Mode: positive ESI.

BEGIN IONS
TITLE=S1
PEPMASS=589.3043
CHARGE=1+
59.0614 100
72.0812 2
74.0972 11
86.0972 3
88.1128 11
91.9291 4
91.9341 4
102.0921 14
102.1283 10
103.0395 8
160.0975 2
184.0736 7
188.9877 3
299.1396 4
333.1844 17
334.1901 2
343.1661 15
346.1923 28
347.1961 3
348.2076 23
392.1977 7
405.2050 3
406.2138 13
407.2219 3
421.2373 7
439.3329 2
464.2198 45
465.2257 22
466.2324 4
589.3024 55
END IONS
Tentatively C=CC1=C(C)C(CC2=NC(=Cc3[nH]c(CC4NC(=O)C(C)=C4CC)c(C)c3CCC(=O)O)C(CCC(=O)O)=C2C)NC1=O (C33H40N4O6, [M+H]+). Class: Tetrapyrroles and derivatives. This scan alone may not settle the call. (p = 0.55). Retention 119 s.
Peak formulas, by exact mass: m/z 59.0614 C2H7N2+ | m/z 74.0972 C4H12N+ | m/z 88.1128 C5H14N+ | m/z 102.0921 C5H12NO+ | m/z 102.1283 C6H16N+ | m/z 103.0395 C4H7O3+ | m/z 333.1844 C18H25N2O4+ | m/z 346.1923 C22H24N3O+ | m/z 348.2076 C22H26N3O+ | m/z 392.1977 C23H26N3O3+ | m/z 406.2138 C24H28N3O3+ | m/z 464.2198 C26H30N3O5+ | m/z 589.3024 C33H41N4O6+ precursor
Chance of each structure for C33H40N4O6 [M+H]+: 55% C=CC1=C(C)C(CC2=NC(=Cc3[nH]c(CC4NC(=O)C(C)=C4CC)c(C)c3CCC(=O)O)C(CCC(=O)O)=C2C)NC1=O | 45% something else

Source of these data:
Source: Homo sapiens
Mass spectrometer: Q-Exactive
Preparation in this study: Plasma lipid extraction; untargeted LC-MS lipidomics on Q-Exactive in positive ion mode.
Method: positive mode LC-MS, Q-Exactive
Material: plasma
Clinical group: normal control
Study: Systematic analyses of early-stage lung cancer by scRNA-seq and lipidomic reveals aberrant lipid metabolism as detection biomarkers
